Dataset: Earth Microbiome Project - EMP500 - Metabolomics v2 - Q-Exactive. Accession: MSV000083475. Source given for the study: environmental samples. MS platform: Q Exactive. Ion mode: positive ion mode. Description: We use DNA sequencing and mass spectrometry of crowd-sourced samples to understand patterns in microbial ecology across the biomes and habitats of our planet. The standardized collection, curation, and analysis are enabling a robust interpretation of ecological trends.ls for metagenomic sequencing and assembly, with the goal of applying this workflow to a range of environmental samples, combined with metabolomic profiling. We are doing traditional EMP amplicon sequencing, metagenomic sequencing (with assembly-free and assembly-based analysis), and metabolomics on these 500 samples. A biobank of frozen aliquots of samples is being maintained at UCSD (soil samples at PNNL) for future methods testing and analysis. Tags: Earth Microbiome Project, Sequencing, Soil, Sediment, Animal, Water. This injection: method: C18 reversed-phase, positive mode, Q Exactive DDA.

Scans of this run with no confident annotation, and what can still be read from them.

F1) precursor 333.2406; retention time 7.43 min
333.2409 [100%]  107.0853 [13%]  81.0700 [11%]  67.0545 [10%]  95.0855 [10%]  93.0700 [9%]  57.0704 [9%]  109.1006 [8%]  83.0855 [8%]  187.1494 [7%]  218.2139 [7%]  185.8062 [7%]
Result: Best ion formula, uncertain: C19H34NaO3+. This ion alone may not settle the call. Estimated probability 0.51.
Peak formulas, by exact mass: 333.2409 = precursor | 109.1006 = C8H13+ | 107.0853 = C8H11+ | 95.0855 = C7H11+ | 93.0700 = C7H9+ | 83.0855 = C6H11+ | 81.0700 = C6H9+ | 67.0545 = C5H7+ | 57.0704 = C4H9+

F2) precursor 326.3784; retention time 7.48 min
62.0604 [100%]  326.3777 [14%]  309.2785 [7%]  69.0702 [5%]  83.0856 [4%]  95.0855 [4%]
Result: Composition C22H48N+; not identified further. This scan alone may not settle the call. Some main peaks are unassigned, so the spectrum may be mixed.

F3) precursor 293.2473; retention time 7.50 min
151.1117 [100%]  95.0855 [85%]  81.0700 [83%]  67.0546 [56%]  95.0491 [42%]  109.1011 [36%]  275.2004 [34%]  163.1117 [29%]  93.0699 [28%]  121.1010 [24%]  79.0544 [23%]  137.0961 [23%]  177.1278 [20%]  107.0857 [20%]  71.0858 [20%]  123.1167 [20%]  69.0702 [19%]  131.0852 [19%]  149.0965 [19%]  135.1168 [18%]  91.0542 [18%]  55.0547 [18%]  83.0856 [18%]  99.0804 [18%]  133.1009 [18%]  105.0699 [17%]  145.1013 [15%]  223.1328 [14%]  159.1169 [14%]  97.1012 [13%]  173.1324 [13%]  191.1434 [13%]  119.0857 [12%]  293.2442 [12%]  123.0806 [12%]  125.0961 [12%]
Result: A weak lead: FA 18:3 methyl ester, C19H32O2, [M+H]+. Estimated probability 0.56.
Peak formulas, by exact mass: 293.2442 = precursor | 191.1434 = C13H19O+ loss of C6H14O | 177.1278 = C12H17O+ loss of C7H16O | 163.1117 = C11H15O+ loss of C8H18O | 159.1169 = C12H15+ loss of C7H18O2 | 151.1117 = C10H15O+ loss of C9H18O | 149.0965 = C10H13O+ loss of C9H20O | 145.1013 = C11H13+ loss of C8H20O2 | 137.0961 = C9H13O+ loss of C10H20O | 131.0852 = C10H11+ loss of C9H22O2 | 125.0961 = C8H13O+ loss of C11H20O | 123.1167 = C9H15+ loss of C10H18O2 | 123.0806 = C8H11O+ loss of C11H22O | 119.0857 = C9H11+ loss of C10H22O2 | 109.1011 = C8H13+ loss of C11H20O2 | 107.0857 = C8H11+ loss of C11H22O2 | 105.0699 = C8H9+ loss of C11H24O2 | 99.0804 = C6H11O+ loss of C13H22O | 97.1012 = C7H13+ loss of C12H20O2 | 95.0855 = C7H11+ loss of C12H22O2 | 95.0491 = C6H7O+ loss of C13H26O | 93.0699 = C7H9+ | 91.0542 = C7H7+ | 83.0856 = C6H11+ | 81.0700 = C6H9+ | 79.0544 = C6H7+ | 71.0858 = C5H11+ | 69.0702 = C5H9+ | 67.0546 = C5H7+ | 55.0547 = C4H7+

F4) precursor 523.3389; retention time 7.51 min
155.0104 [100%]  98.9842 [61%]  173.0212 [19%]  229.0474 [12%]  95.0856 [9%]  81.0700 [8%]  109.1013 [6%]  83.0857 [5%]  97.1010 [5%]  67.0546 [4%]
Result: Best ion formula, uncertain: C26H52O8P+. Likely class: Glycerophospholipids. Estimated probability 0.74.
Peak formulas, by exact mass: 229.0474 = C6H14O7P+ | 173.0212 = C3H10O6P+ | 155.0104 = C3H8O5P+ | 109.1013 = C8H13+ | 98.9842 = H4O4P+ | 97.1010 = C7H13+ | 95.0856 = C7H11+ | 83.0857 = C6H11+ | 81.0700 = C6H9+ | 67.0546 = C5H7+

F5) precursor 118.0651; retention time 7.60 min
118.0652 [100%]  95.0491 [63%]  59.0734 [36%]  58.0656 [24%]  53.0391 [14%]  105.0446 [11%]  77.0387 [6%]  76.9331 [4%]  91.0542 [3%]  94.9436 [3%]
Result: Composition C8H8N+; not identified further.

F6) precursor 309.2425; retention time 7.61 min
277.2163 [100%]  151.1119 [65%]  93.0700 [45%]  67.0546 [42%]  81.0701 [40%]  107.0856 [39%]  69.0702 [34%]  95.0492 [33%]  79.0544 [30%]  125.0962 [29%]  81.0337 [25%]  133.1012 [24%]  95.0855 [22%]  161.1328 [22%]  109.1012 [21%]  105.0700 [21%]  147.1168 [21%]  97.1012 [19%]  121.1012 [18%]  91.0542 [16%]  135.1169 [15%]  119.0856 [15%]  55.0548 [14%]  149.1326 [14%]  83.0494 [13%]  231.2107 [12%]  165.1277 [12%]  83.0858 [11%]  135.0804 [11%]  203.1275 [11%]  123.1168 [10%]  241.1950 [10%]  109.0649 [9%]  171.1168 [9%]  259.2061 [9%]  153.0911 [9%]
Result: A weak lead: FA 18:3;O methyl ester, C19H32O3, [M+H]+. Estimated probability 0.63.
Peak formulas, by exact mass: 277.2163 = C18H29O2+ loss of CH4O | 259.2061 = C18H27O+ loss of CH6O2 | 241.1950 = C18H25+ loss of CH8O3 | 231.2107 = C17H27+ loss of C2H6O3 | 165.1277 = C11H17O+ loss of C8H16O2 | 161.1328 = C12H17+ loss of C7H16O3 | 153.0911 = C9H13O2+ loss of C10H20O | 151.1119 = C10H15O+ loss of C9H18O2 | 149.1326 = C11H17+ loss of C8H16O3 | 147.1168 = C11H15+ loss of C8H18O3 | 135.0804 = C9H11O+ loss of C10H22O2 | 125.0962 = C8H13O+ loss of C11H20O2 | 123.1168 = C9H15+ loss of C10H18O3 | 119.0856 = C9H11+ loss of C10H22O3 | 109.1012 = C8H13+ | 109.0649 = C7H9O+ | 107.0856 = C8H11+ | 105.0700 = C8H9+ | 97.1012 = C7H13+ | 95.0855 = C7H11+ | 95.0492 = C6H7O+ | 93.0700 = C7H9+ | 91.0542 = C7H7+ | 83.0858 = C6H11+ | 83.0494 = C5H7O+ | 81.0701 = C6H9+ | 81.0337 = C5H5O+ | 79.0544 = C6H7+ | 69.0702 = C5H9+ | 67.0546 = C5H7+ | 55.0548 = C4H7+

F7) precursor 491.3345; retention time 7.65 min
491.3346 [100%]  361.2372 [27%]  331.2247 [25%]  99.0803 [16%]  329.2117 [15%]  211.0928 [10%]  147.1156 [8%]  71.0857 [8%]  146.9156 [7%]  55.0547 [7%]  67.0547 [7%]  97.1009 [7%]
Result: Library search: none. No confident formula. Fragments with one fitting formula: 99.0803 C6H11O+, 97.1009 C7H13+, 71.0857 C5H11+, 67.0547 C5H7+, 55.0547 C4H7+.

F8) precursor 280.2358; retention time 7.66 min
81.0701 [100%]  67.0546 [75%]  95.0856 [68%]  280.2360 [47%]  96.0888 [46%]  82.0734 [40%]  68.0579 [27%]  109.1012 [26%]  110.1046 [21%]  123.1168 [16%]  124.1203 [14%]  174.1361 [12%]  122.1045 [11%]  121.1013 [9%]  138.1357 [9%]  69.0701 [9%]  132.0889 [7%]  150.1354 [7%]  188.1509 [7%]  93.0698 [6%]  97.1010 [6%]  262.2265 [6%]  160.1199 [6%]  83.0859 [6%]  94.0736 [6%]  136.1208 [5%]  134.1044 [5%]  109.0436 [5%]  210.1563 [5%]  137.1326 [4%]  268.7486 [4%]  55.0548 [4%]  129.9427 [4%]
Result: Best ion formula, uncertain: C18H31O2+. The selected precursor is its M+1 isotope peak. Estimated probability 0.84.

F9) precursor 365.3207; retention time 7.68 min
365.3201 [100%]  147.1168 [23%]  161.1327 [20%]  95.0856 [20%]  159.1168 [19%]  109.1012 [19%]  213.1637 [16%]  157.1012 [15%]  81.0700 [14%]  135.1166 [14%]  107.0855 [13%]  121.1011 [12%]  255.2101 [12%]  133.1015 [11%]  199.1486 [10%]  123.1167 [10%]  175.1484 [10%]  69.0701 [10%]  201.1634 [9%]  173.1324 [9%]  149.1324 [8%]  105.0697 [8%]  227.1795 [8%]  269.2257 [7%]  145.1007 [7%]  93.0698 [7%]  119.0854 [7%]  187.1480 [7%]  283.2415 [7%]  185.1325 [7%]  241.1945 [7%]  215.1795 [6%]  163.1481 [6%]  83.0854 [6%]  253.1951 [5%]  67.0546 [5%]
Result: Best ion formula, uncertain: C27H41+. Estimated probability 0.88.
Peak formulas, by exact mass: 365.3201 = precursor | 283.2415 = C21H31+ loss of C6H10 | 269.2257 = C20H29+ loss of C7H12 | 255.2101 = C19H27+ loss of C8H14 | 253.1951 = C19H25+ loss of C8H16 | 241.1945 = C18H25+ loss of C9H16 | 227.1795 = C17H23+ loss of C10H18 | 215.1795 = C16H23+ loss of C11H18 | 213.1637 = C16H21+ loss of C11H20 | 201.1634 = C15H21+ loss of C12H20 | 199.1486 = C15H19+ loss of C12H22 | 187.1480 = C14H19+ loss of C13H22 | 185.1325 = C14H17+ loss of C13H24 | 175.1484 = C13H19+ loss of C14H22 | 173.1324 = C13H17+ loss of C14H24 | 163.1481 = C12H19+ | 161.1327 = C12H17+ | 159.1168 = C12H15+ | 157.1012 = C12H13+ | 149.1324 = C11H17+ | 147.1168 = C11H15+ | 145.1007 = C11H13+ | 123.1167 = C9H15+ | 119.0854 = C9H11+ | 109.1012 = C8H13+ | 107.0855 = C8H11+ | 105.0697 = C8H9+ | 95.0856 = C7H11+ | 93.0698 = C7H9+ | 83.0854 = C6H11+ | 81.0700 = C6H9+ | 69.0701 = C5H9+ | 67.0546 = C5H7+

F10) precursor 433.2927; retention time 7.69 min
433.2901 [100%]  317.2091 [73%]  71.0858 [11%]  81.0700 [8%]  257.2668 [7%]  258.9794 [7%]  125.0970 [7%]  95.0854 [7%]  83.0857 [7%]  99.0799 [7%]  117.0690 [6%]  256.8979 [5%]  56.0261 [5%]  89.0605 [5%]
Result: Likely formula C24H42O5 ([M+Na]+, ion C24H42NaO5+). This scan alone may not settle the call. Estimated probability 0.77.
Peak formulas, by exact mass: 433.2901 = precursor | 317.2091 = C18H30NaO3+ loss of C6H12O2 | 125.0970 = C8H13O+ | 117.0690 = C9H9+ | 99.0799 = C6H11O+ | 95.0854 = C7H11+ | 83.0857 = C6H11+ | 81.0700 = C6H9+ | 71.0858 = C5H11+

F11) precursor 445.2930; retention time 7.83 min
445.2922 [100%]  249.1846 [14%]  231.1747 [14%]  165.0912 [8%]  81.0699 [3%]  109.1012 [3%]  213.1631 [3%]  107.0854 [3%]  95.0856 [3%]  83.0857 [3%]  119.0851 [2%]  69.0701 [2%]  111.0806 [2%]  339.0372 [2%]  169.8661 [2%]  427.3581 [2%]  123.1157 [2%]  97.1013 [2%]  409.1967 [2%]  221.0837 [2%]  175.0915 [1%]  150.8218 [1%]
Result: Best ion formula, uncertain: C25H42NaO5+. This ion alone may not settle the call. Estimated probability 0.57.
Peak formulas, by exact mass: 445.2922 = precursor | 249.1846 = C16H25O2+ loss of C9H17NaO3 | 231.1747 = C16H23O+ | 213.1631 = C16H21+ | 165.0912 = C10H13O2+ | 119.0851 = C9H11+ | 111.0806 = C7H11O+ | 109.1012 = C8H13+ | 107.0854 = C8H11+ | 97.1013 = C7H13+ | 95.0856 = C7H11+ | 83.0857 = C6H11+ | 81.0699 = C6H9+ | 69.0701 = C5H9+

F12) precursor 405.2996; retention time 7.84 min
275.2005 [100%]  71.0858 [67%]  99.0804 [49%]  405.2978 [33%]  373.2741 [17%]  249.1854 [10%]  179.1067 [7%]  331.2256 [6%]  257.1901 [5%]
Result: Best ion formula, uncertain: C25H41O4+. This scan alone may not settle the call. Estimated probability 0.89.
Peak formulas, by exact mass: 405.2978 = precursor | 373.2741 = C24H37O3+ loss of CH4O | 275.2005 = C18H27O2+ loss of C7H14O2 | 257.1901 = C18H25O+ loss of C7H16O3 | 249.1854 = C16H25O2+ loss of C9H16O2 | 179.1067 = C11H15O2+ | 99.0804 = C6H11O+ | 71.0858 = C5H11+

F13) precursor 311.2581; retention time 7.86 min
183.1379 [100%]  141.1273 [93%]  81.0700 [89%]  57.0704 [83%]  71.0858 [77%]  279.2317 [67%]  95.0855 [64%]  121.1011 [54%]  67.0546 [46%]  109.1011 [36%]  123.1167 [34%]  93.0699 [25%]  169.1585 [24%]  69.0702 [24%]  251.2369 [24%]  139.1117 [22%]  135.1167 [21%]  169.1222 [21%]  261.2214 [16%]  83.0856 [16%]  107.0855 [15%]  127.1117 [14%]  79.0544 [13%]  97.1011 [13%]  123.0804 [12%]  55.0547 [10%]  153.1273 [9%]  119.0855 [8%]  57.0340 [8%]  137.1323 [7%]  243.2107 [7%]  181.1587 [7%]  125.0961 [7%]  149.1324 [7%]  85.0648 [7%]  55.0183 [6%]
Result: Likely formula C19H34O3 ([M+H]+, ion C19H35O3+). Estimated probability 0.79.
Peak formulas, by exact mass: 279.2317 = C18H31O2+ loss of CH4O | 261.2214 = C18H29O+ loss of CH6O2 | 251.2369 = C17H31O+ loss of C2H4O2 | 243.2107 = C18H27+ loss of CH8O3 | 183.1379 = C11H19O2+ loss of C8H16O | 181.1587 = C12H21O+ loss of C7H14O2 | 169.1585 = C11H21O+ loss of C8H14O2 | 169.1222 = C10H17O2+ loss of C9H18O | 153.1273 = C10H17O+ loss of C9H18O2 | 149.1324 = C11H17+ loss of C8H18O3 | 141.1273 = C9H17O+ loss of C10H18O2 | 139.1117 = C9H15O+ loss of C10H20O2 | 137.1323 = C10H17+ loss of C9H18O3 | 127.1117 = C8H15O+ loss of C11H20O2 | 125.0961 = C8H13O+ loss of C11H22O2 | 123.1167 = C9H15+ loss of C10H20O3 | 123.0804 = C8H11O+ loss of C11H24O2 | 119.0855 = C9H11+ loss of C10H24O3 | 109.1011 = C8H13+ | 107.0855 = C8H11+ | 97.1011 = C7H13+ | 95.0855 = C7H11+ | 93.0699 = C7H9+ | 85.0648 = C5H9O+ | 83.0856 = C6H11+ | 81.0700 = C6H9+ | 79.0544 = C6H7+ | 71.0858 = C5H11+ | 69.0702 = C5H9+ | 67.0546 = C5H7+ | 57.0704 = C4H9+ | 57.0340 = C3H5O+ | 55.0547 = C4H7+ | 55.0183 = C3H3O+

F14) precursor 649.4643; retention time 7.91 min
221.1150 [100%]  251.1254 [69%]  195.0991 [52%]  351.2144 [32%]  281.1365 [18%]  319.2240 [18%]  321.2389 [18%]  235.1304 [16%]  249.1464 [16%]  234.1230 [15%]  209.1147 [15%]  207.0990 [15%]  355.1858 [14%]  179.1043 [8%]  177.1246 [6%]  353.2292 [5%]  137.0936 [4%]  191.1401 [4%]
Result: Best ion formula, uncertain: C36H66NaO8+. This scan alone may not settle the call. Estimated probability 0.65.
Peak formulas, by exact mass: 353.2292 = C18H34NaO5+ | 351.2144 = C18H32NaO5+ | 319.2240 = C18H32NaO3+ | 281.1365 = C13H22NaO5+ | 251.1254 = C12H20NaO4+ | 249.1464 = C13H22NaO3+ | 235.1304 = C12H20NaO3+ | 221.1150 = C11H18NaO3+ | 209.1147 = C10H18NaO3+ | 207.0990 = C10H16NaO3+ | 195.0991 = C9H16NaO3+ | 191.1401 = C11H20NaO+ | 179.1043 = C9H16NaO2+ | 177.1246 = C10H18NaO+ | 137.0936 = C7H14NaO+

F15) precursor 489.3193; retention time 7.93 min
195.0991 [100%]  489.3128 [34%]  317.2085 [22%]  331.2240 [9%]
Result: Best ion formula, uncertain: C27H46NaO6+. This ion alone may not settle the call. Estimated probability 0.65.
Peak formulas, by exact mass: 331.2240 = C19H32NaO3+ loss of C8H14O3 | 317.2085 = C18H30NaO3+ loss of C9H16O3 | 195.0991 = C9H16NaO3+

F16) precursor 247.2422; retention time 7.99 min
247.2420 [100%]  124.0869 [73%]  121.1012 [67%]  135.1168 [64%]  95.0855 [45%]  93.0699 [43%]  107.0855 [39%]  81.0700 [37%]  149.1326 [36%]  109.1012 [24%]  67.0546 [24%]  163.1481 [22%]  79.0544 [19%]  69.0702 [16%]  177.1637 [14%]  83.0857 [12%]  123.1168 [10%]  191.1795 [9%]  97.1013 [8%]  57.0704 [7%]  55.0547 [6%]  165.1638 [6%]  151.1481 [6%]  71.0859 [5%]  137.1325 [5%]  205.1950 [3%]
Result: Composition C18H31+; not identified further. Estimated probability 1.00.
Peak formulas, by exact mass: 247.2420 = precursor | 205.1950 = C15H25+ loss of C3H6 | 191.1795 = C14H23+ loss of C4H8 | 177.1637 = C13H21+ loss of C5H10 | 165.1638 = C12H21+ loss of C6H10 | 163.1481 = C12H19+ loss of C6H12 | 151.1481 = C11H19+ loss of C7H12 | 149.1326 = C11H17+ loss of C7H14 | 137.1325 = C10H17+ loss of C8H14 | 123.1168 = C9H15+ loss of C9H16 | 109.1012 = C8H13+ loss of C10H18 | 107.0855 = C8H11+ loss of C10H20 | 97.1013 = C7H13+ loss of C11H18 | 95.0855 = C7H11+ loss of C11H20 | 93.0699 = C7H9+ loss of C11H22 | 83.0857 = C6H11+ loss of C12H20 | 81.0700 = C6H9+ loss of C12H22 | 79.0544 = C6H7+ loss of C12H24 | 71.0859 = C5H11+ loss of C13H20 | 69.0702 = C5H9+ loss of C13H22 | 67.0546 = C5H7+ loss of C13H24 | 57.0704 = C4H9+ loss of C14H22 | 55.0547 = C4H7+ loss of C14H24
